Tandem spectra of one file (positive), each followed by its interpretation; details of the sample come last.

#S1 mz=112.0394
53.0026;24.7 "C3HO+ loss of C2H5NO"
53.9394;6.1
54.9379;6.2
56.9652;39.1
58.0776;2.8
65.9294;3.0
67.0542;5.5
68.0134;3.8 "C3H2NO+ loss of C2H4O"
68.9973;6.7 "C3HO2+ loss of C2H5N"
69.0701;3.9
70.0289;45.9 "C3H4NO+ loss of C2H2O"
70.9419;18.7
71.9404;27.1
76.0184;8.4
84.0447;8.4 "C4H6NO+ loss of CO"
88.9525;6.3
96.0080;21.8 "C4H2NO2+ loss of CH4"
112.0395;100.0 "C5H6NO2+ (precursor)"
Which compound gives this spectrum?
Tentative composition C5H6NO2+. Retention 100 s.
Ranked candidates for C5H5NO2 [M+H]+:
2,5-Dihydroxypyridine, Oc1ccc(O)nc1, p=0.16
N-Methylmaleimide, CN1C(=O)C=CC1=O, p=0.10
2,4-dihydroxypyridine, O=c1cc(O)cc[nH]1, p=0.04
none of these, p=0.70

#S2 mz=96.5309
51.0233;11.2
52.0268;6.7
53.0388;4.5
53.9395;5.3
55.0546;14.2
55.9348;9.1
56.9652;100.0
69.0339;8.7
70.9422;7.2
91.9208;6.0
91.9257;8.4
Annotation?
No confident match or formula. Retention 92 s.

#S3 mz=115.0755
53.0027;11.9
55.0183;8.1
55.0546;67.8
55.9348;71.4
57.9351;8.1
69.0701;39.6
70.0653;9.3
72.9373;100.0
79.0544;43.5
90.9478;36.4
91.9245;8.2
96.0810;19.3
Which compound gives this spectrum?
Likely formula C6H10O2 ([M+H]+, ion C6H11O2+). Retention 24 s.

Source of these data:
Sample origin: Homo sapiens
Instrument: Q Exactive
Run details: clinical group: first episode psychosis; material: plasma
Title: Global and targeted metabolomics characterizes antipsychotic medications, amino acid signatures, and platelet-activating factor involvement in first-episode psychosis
